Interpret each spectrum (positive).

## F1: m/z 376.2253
(86.0966, 34) [C5H12N+] (120.0813, 42) [C8H10N+] (129.1038, 34) [C6H13N2O+] (132.0816, 15) [C9H10N+] (139.0518, 14) [C6H7N2O2+] (166.0911, 15) (185.1646, 28) [C10H21N2O+ (loss of C10H9NO3)] (188.0710, 19) [C11H10NO2+ (loss of C9H20N2O2)] (201.1253, 20) [C9H17N2O3+ (loss of C11H13NO)] (205.0993, 30) [C11H13N2O2+ (loss of C9H17NO2)] (213.1637, 30) [C16H21+ (loss of C4H9N3O4)] (217.1361, 19) [C13H17N2O+ (loss of C7H13NO3)] (229.1571, 33) [C11H21N2O3+ (loss of C9H9NO)] (245.1317, 35) (246.1362, 14) (263.1391, 33) [C14H19N2O3+ (loss of C6H11NO)] (374.1520, 17) (376.2234, 100) [C20H30N3O4+ (precursor)]
ID: C20H30N3O4+; most likely C20H29N3O4 as [M+H]+. No structure assigned. A better scan would help confirm this. RT 187 s.
Structure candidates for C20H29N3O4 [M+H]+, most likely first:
Phe-Pro-Ile, CCC(C)C(NC(=O)C1CCCN1C(=O)C(N)Cc1ccccc1)C(=O)O (17%)
Leu-Phe-Pro, CC(C)CC(N)C(=O)NC(Cc1ccccc1)C(=O)N1CCCC1C(=O)O (4%)
Ile-Phe-Pro, CCC(C)C(N)C(=O)NC(Cc1ccccc1)C(=O)N1CCCC1C(=O)O (3%)
something else (76%)

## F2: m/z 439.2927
(86.0955, 38) [C5H12N+] (116.0709, 29) [C5H10NO2+] (120.0828, 32) [C8H10N+] (129.1039, 12) [C6H13N2O+] (143.1196, 12) [C7H15N2O+] (183.1479, 19) (185.1343, 10) [C14H17+] (211.1463, 20) [C11H19N2O2+] (229.1569, 80) [C11H21N2O3+] (230.1623, 10) (239.0804, 18) (326.2091, 23) [C16H28N3O4+ (loss of C6H11NO)] (418.2438, 10) (421.2642, 10) (436.7550, 27) (437.2550, 24) (437.7562, 12) (439.2901, 100) [C22H39N4O5+ (precursor)]
ID: C22H39N4O5+; most likely C22H38N4O5 as [M+H]+. No structure assigned. Class: Polypeptides. A better scan would help confirm this. RT 187 s.
Structure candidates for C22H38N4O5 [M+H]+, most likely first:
CCC(C)C(N)C(=O)N1CCCC1C(=O)NC(CC(C)C)C(=O)N1CCCC1C(=O)O (in silico) (6%)
CC(C)CC(N)C(=O)N1CCCC1C(=O)NC(CC(C)C)C(=O)N1CCCC1C(=O)O (in silico) (6%)
CCC(C)C(NC(=O)C1CCCN1C(=O)C(N)CC(C)C)C(=O)N1CCCC1C(=O)O (in silico) (4%)
something else (84%)

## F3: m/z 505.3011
(86.0955, 16) (120.0823, 5) [C8H10N+] (132.1014, 4) (136.0767, 12) [C8H10NO+] (187.1052, 6) (197.1334, 4) [C15H17+] (201.1261, 4) [C9H17N2O3+] (213.1261, 7) [C10H17N2O3+] (229.1138, 4) [C5H17N4O6+] (229.1565, 100) [C11H21N2O3+] (230.1595, 17) (249.1587, 7) (390.2207, 4) [C24H28N3O2+ (loss of C2H13NO4)] (502.2921, 4) (503.2574, 6) (503.3057, 7) (503.7856, 6) (505.3019, 23) [C26H41N4O6+ (precursor)]
ID: [M+H]+ of C26H40N4O6; a weak lead is CCC(C)C(NC(=O)C1CCCN1C(=O)C(NC(=O)C(N)Cc1ccc(O)cc1)C(C)CC)C(=O)O or something close to it. A better scan would help confirm this. RT 189 s.
Structure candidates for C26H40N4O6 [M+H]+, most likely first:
CCC(C)C(NC(=O)C1CCCN1C(=O)C(NC(=O)C(N)Cc1ccc(O)cc1)C(C)CC)C(=O)O (34%)
CCC(C)C(NC(=O)C1CCCN1C(=O)C(CC(C)C)NC(=O)C(N)Cc1ccc(O)cc1)C(=O)O (in silico) (3%)
something else (63%)

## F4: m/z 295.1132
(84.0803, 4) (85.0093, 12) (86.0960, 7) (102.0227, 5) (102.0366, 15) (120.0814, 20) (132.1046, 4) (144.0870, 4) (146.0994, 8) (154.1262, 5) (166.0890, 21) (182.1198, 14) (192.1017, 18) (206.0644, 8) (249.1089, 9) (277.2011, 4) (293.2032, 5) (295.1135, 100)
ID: C14H19N2O3S+; most likely C14H18N2O3S as [M+H]+. No structure assigned. RT 190 s.

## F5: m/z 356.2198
(86.0952, 34) (116.0721, 100) [C5H10NO2+] (117.0779, 7) (121.0793, 8) (126.0542, 6) (129.1006, 8) (136.0791, 7) (173.1301, 8) [C8H17N2O2+ (loss of C9H13NO3)] (199.1792, 18) (211.1450, 10) [C11H19N2O2+ (loss of C6H11NO3)] (213.1614, 7) [C11H21N2O2+ (loss of C6H9NO3)] (227.1790, 64) (239.1806, 7) (241.1586, 22) (245.1901, 26) (290.1054, 8) (354.1398, 12) (356.2149, 8)
ID: Ion formula probably C17H30N3O5+. A better scan would help confirm this. RT 190 s.

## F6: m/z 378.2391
(86.0964, 55) [C5H12N+] (110.0725, 24) [C5H8N3+] (120.0813, 92) [C8H10N+] (129.1034, 27) [C6H13N2O+] (132.1021, 22) [C6H14NO2+] (166.0911, 26) (180.1015, 24) [C10H14NO2+ (loss of C10H18N2O2)] (185.1665, 64) [C10H21N2O+ (loss of C10H11NO3)] (213.1599, 96) [C11H21N2O2+ (loss of C9H11NO2)] (217.1406, 34) (219.1513, 24) [C13H19N2O+ (loss of C7H13NO3)] (229.1611, 42) [C16H21O+ (loss of C4H11N3O3)] (245.1325, 48) [C19H17+ (loss of CH15N3O4)] (279.1693, 23) (281.1504, 41) [C14H21N2O4+ (loss of C6H11N)] (359.1943, 25) (376.1819, 57) (376.2247, 100)
ID: Ion formula probably C20H32N3O4+. RT 190 s.

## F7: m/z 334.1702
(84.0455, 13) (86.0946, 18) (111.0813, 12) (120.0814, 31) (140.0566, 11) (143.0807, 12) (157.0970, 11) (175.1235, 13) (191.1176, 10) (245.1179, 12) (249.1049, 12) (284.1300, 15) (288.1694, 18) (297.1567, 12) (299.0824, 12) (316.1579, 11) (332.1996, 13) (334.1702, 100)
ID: Neutral losses: H2O to 316.1579. By mass alone: 120.0814 C8H10N+, 84.0455 C4H6NO+. Possible markers: 120.0814 (phenylalanine immonium), 84.0455 (glutamate or glutamine fragment). RT 191 s.

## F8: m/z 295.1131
(85.0102, 7) [C4H5S+] (86.0956, 6) [C5H12N+] (102.0389, 24) [C4H8NS+ (loss of C10H11NO3)] (110.0704, 4) (120.0820, 15) [C8H10N+ (loss of C6H9NO3S)] (130.0886, 5) (146.0997, 9) (151.1115, 4) [C10H15O+ (loss of C4H4N2O2S)] (166.0877, 20) [C9H12NO2+ (loss of C5H7NOS)] (192.1026, 8) [C11H14NO2+ (loss of C3H5NOS)] (206.0647, 7) [C11H12NOS+ (loss of C3H7NO2)] (212.1433, 3) (235.1291, 4) (249.1071, 7) [C13H17N2OS+ (loss of CH2O2)] (278.0886, 4) (288.8083, 4) (293.1618, 5) (295.1124, 100) [C14H19N2O3S+ (precursor)]
ID: C14H19N2O3S+; most likely C14H18N2O3S as [M+H]+. No structure assigned. A better scan would help confirm this. RT 191 s.

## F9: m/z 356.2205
(86.0956, 51) [C5H12N+] (116.0704, 100) [C5H10NO2+] (120.0802, 26) [C8H10N+] (121.0657, 10) [C8H9O+] (132.0992, 17) (134.0936, 9) [C4H12N3O2+] (171.1158, 9) (175.1216, 10) (199.1832, 27) [C11H23N2O+ (loss of C6H7NO4)] (211.1471, 16) (227.1773, 37) [C12H23N2O2+ (loss of C5H7NO3)] (239.1395, 11) [C12H19N2O3+ (loss of C5H11NO2)] (241.1547, 16) [C12H21N2O3+ (loss of C5H9NO2)] (245.1864, 18) [C12H25N2O3+ (loss of C5H5NO2)] (339.2212, 12) (354.1466, 11) (354.2404, 11) (356.2181, 21) [C17H30N3O5+ (precursor)]
ID: Ion formula probably C17H30N3O5+. A better scan would help confirm this. RT 191 s.

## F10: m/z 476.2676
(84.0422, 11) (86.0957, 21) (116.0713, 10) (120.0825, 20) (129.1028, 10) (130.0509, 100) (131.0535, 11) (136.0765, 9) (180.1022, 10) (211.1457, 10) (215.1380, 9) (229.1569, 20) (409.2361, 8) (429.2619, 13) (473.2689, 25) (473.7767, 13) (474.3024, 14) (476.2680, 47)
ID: By mass alone: 130.0509 C5H8NO3+, 120.0825 C8H10N+, 116.0713 C5H10NO2+, 86.0957 C5H12N+. Possible markers: 120.0825 (phenylalanine immonium), 86.0957 (leucine or isoleucine immonium). RT 192 s.

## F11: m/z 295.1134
(85.0099, 15) [C4H5S+] (102.0375, 21) [C4H8NS+ (loss of C10H11NO3)] (120.0808, 46) [C8H10N+ (loss of C6H9NO3S)] (123.1264, 6) (129.1022, 10) [C6H13N2O+ (loss of C8H6O2S)] (139.0524, 6) (146.0965, 6) [C10H12N+ (loss of C4H7NO3S)] (147.1174, 9) [C11H15+ (loss of C3H4N2O3S)] (166.0874, 16) [C9H12NO2+ (loss of C5H7NOS)] (174.1382, 7) (182.1158, 6) (192.1036, 33) [C11H14NO2+ (loss of C3H5NOS)] (199.1461, 6) (201.1288, 6) [C14H17O+ (loss of H2N2O2S)] (249.1061, 10) [C13H17N2OS+ (loss of CH2O2)] (250.1549, 7) (250.1775, 7) (295.1147, 100) [C14H19N2O3S+ (precursor)]
ID: C14H19N2O3S+; most likely C14H18N2O3S as [M+H]+. No structure assigned. A better scan would help confirm this. RT 192 s.

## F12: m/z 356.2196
(84.0442, 12) [C4H6NO+] (86.0967, 33) [C5H12N+] (116.0719, 100) [C5H10NO2+] (117.0732, 13) (134.0967, 29) [C9H12N+] (199.1851, 31) (221.1569, 12) (227.1027, 11) [C10H15N2O4+ (loss of C7H15NO)] (227.1783, 38) [C12H23N2O2+ (loss of C5H7NO3)] (239.1775, 9) [C13H23N2O2+ (loss of C4H7NO3)] (245.1863, 15) [C12H25N2O3+ (loss of C5H5NO2)] (255.1365, 8) [C12H19N2O4+ (loss of C5H11NO)] (310.1485, 8) (337.2250, 8) (341.0011, 9) (350.8736, 10) (354.2058, 53) (354.2432, 24)
ID: Ion formula probably C17H30N3O5+. RT 192 s.

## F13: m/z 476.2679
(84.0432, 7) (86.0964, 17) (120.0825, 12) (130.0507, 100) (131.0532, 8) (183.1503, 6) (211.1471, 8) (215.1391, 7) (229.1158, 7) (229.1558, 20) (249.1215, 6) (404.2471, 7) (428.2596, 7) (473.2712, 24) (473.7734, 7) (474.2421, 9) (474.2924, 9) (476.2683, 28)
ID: By mass alone: 130.0507 C5H8NO3+, 120.0825 C8H10N+, 86.0964 C5H12N+. Possible markers: 86.0964 (leucine or isoleucine immonium). RT 192 s.

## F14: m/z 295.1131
(84.0871, 8) (85.0111, 14) [C4H5S+] (102.0367, 41) [C4H8NS+ (loss of C10H11NO3)] (102.0944, 7) (120.0805, 31) [C8H10N+ (loss of C6H9NO3S)] (121.0844, 9) (137.0484, 9) (139.0497, 8) [C6H7N2O2+ (loss of C8H12OS)] (146.0945, 13) (166.0875, 43) [C9H12NO2+ (loss of C5H7NOS)] (192.1060, 18) (212.1577, 7) (216.1150, 8) (223.8321, 8) (249.1089, 20) [C13H17N2OS+ (loss of CH2O2)] (293.1399, 7) (293.1732, 12) (295.1128, 100) [C14H19N2O3S+ (precursor)]
ID: C14H19N2O3S+; most likely C14H18N2O3S as [M+H]+. No structure assigned. A better scan would help confirm this. RT 193 s.

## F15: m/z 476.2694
(84.0432, 9) (86.0954, 13) (102.0572, 6) (110.0738, 5) (116.0715, 10) [C5H10NO2+] (120.0812, 20) [C8H10N+] (129.1034, 12) (130.0513, 100) [C5H8NO3+] (131.0535, 6) (175.1238, 8) (201.1278, 6) [C14H17O+] (229.1557, 19) (231.1096, 6) (404.8947, 8) (405.2218, 6) (473.2721, 17) (474.2380, 7) (476.2673, 35) [C26H38NO7+ (precursor)]
ID: Ion formula probably C26H38NO7+. The call may need more than this one scan. RT 194 s.

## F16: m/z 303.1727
(86.0964, 41) [C5H12N+] (119.0488, 12) [C8H7O+ (loss of C9H16N2O2)] (120.0818, 13) [C8H10N+ (loss of C9H13NO3)] (121.0623, 11) [C3H9N2O3+ (loss of C14H14)] (124.0746, 24) (140.0777, 12) (170.0627, 16) (180.1027, 100) [C10H14NO2+ (loss of C7H9NO)] (186.0726, 13) (205.1271, 14) (220.1346, 11) [C13H18NO2+ (loss of C4H5NO)] (253.1508, 13) (259.1089, 15) [C14H15N2O3+ (loss of C3H8)] (266.1410, 11) (267.1624, 11) (284.1483, 20) (289.9487, 18) (303.1736, 40) [C17H23N2O3+ (precursor)]
ID: C17H23N2O3+; most likely C17H22N2O3 as [M+H]+. No structure assigned. A better scan would help confirm this. RT 196 s.

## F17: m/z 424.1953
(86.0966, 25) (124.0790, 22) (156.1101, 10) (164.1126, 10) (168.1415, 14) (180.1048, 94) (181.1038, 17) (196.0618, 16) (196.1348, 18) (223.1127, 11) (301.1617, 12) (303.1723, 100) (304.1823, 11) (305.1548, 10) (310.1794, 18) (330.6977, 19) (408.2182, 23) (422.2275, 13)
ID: By mass alone: 86.0966 C5H12N+. Possible markers: 86.0966 (leucine or isoleucine immonium). RT 197 s.

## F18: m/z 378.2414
(110.0714, 36) [C5H8N3+] (116.0724, 48) [C5H10NO2+] (120.0817, 100) [C8H10N+] (130.0674, 20) (133.1018, 23) [C10H13+] (166.0919, 29) (185.1325, 23) [C14H17+ (loss of C6H15N3O4)] (185.1701, 22) (191.1023, 22) [C7H15N2O4+ (loss of C13H17N)] (216.1153, 22) [C12H14N3O+ (loss of C8H18O3)] (219.1504, 29) [C13H19N2O+ (loss of C7H13NO3)] (230.1206, 22) [C14H16NO2+ (loss of C6H16N2O2)] (231.1701, 26) [C11H23N2O3+ (loss of C9H9NO)] (245.1381, 27) (247.1501, 37) [C19H19+ (loss of CH13N3O4)] (327.1631, 21) (376.1941, 52) (376.2220, 58)
ID: C20H32N3O4+; most likely C20H31N3O4 as [M+H]+. No structure assigned. A better scan would help confirm this. RT 197 s.
Structure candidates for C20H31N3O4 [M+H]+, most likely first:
Phe-Val-Leu, CC(C)CC(NC(=O)C(NC(=O)C(N)Cc1ccccc1)C(C)C)C(=O)O (14%)
Phe-Val-Ile, CCC(C)C(NC(=O)C(NC(=O)C(N)Cc1ccccc1)C(C)C)C(=O)O (6%)
something else (80%)

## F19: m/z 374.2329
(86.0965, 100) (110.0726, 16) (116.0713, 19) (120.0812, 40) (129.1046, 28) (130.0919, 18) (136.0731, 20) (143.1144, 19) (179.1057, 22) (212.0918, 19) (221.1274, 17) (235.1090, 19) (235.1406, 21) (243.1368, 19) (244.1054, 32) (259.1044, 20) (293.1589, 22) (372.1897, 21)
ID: By mass alone: 120.0812 C8H10N+, 116.0713 C5H10NO2+, 86.0965 C5H12N+. Possible markers: 120.0812 (phenylalanine immonium), 86.0965 (leucine or isoleucine immonium). RT 197 s.

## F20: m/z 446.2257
(86.0965, 81) [C5H12N+] (110.0718, 29) [C5H8N3+] (120.0824, 78) [C8H10N+] (129.1025, 44) [C6H13N2O+] (130.0506, 93) [C5H8NO3+] (132.1022, 33) [C6H14NO2+] (159.0915, 26) [C10H11N2+] (185.1684, 34) (201.1271, 40) (213.1615, 30) [C11H21N2O2+] (217.1543, 27) (367.2150, 47) (429.2369, 29) (430.2230, 28) (443.7527, 32) (444.2491, 44) (444.2839, 33) (446.2247, 100) [C18H32N5O8+ (precursor)]
ID: Ion formula probably C18H32N5O8+. The call may need more than this one scan. RT 198 s.

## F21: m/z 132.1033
(86.0967, 100) [C5H12N+ (loss of CH2O2)] (87.0981, 7) (115.9574, 5) (118.9865, 6) (132.1039, 98) [C6H14NO2+ (precursor)]
ID: [M+H]+ of C6H13NO2; a weak lead is Leucine, CC(C)CC(N)C(=O)O or something close to it. Class: Carboxylic acids and derivatives. RT 198 s.
Structure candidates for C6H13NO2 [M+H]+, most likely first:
Leucine, CC(C)CC(N)C(=O)O (65%)
Isoleucine, CCC(C)C(N)C(=O)O (5%)
something else (30%)

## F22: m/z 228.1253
(114.0555, 5) [C5H8NO2+ (loss of C6H10O2)] (126.0581, 5) (140.0697, 4) (182.1199, 100) [C10H16NO2+ (loss of CH2O2)] (183.1209, 14) (228.1239, 18) [C11H18NO4+ (precursor)]
ID: C11H18NO4+; most likely C11H17NO4 as [M+H]+. No structure assigned. Class: Carboxylic acids and derivatives. A better scan would help confirm this. RT 199 s.

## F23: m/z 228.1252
(114.0541, 5) (126.0575, 5) (140.0696, 4) (182.1198, 100) [C10H16NO2+ (loss of CH2O2)] (183.1233, 10) (228.1243, 15) [C11H18NO4+ (precursor)]
ID: C11H18NO4+; most likely C11H17NO4 as [M+H]+. No structure assigned. Class: Carboxylic acids and derivatives. A better scan would help confirm this. RT 200 s.

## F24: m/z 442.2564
(86.0965, 31) [C5H12N+] (116.0710, 51) [C5H10NO2+] (136.0751, 5) [C8H10NO+] (183.1478, 6) (200.1296, 59) [C10H18NO3+] (213.1592, 6) [C11H21N2O2+] (215.1417, 49) [C10H19N2O3+] (216.1469, 5) (228.1251, 75) [C11H18NO4+] (229.1309, 8) (229.1581, 7) (231.1729, 7) [C11H23N2O3+] (327.1933, 100) [C16H27N2O5+ (loss of C5H9NO2)] (328.1978, 20) (424.2539, 6) (440.2601, 6) (440.3067, 9) (442.2543, 12) [C21H36N3O7+ (precursor)]
ID: [M+H]+ of C21H35N3O7; a weak lead is COC(=O)CCC(=O)NC(CC(C)C)C(=O)NC(C(=O)N1CCCC1C(=O)O)C(C)C or something close to it. Class: Carboxylic acids and derivatives. RT 201 s.
Structure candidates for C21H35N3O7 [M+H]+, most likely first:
COC(=O)CCC(=O)NC(CC(C)C)C(=O)NC(C(=O)N1CCCC1C(=O)O)C(C)C (11%)
CC(C)CC(NC(=O)CCCC(=O)O)C(=O)NC(C(=O)N1CCCC1C(=O)O)C(C)C (in silico) (3%)
something else (86%)

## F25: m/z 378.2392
(86.0958, 46) [C5H12N+] (105.0684, 20) (120.0808, 100) [C8H10N+] (129.1018, 47) [C6H13N2O+] (133.0840, 21) (157.1014, 21) [C12H13+] (169.0843, 21) (177.1051, 21) (215.0936, 21) (219.1514, 59) [C13H19N2O+ (loss of C7H13NO3)] (221.1443, 24) (239.1357, 28) (247.1477, 39) [C19H19+ (loss of CH13N3O4)] (313.2800, 20) (357.2109, 23) (359.1710, 23) (362.2264, 67) (378.2432, 28) [C20H32N3O4+ (precursor)]
ID: C20H32N3O4+; most likely C20H31N3O4 as [M+H]+. No structure assigned. A better scan would help confirm this. RT 202 s.
Structure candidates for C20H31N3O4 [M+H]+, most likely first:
Phe-Val-Leu, CC(C)CC(NC(=O)C(NC(=O)C(N)Cc1ccccc1)C(C)C)C(=O)O (18%)
Phe-Leu-Val, CC(C)CC(NC(=O)C(N)Cc1ccccc1)C(=O)NC(C(=O)O)C(C)C (4%)
Phe-Val-Ile, CCC(C)C(NC(=O)C(NC(=O)C(N)Cc1ccccc1)C(C)C)C(=O)O (4%)
something else (74%)

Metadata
Sample origin: Mus musculus
Instrument: maXis
Preparation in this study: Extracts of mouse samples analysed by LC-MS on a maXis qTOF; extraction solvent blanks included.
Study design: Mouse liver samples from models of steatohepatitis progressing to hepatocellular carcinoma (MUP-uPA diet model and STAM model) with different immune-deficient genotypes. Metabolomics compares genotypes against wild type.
This injection: genotype: Cd8a knockout; model: MUP-uPA
Title: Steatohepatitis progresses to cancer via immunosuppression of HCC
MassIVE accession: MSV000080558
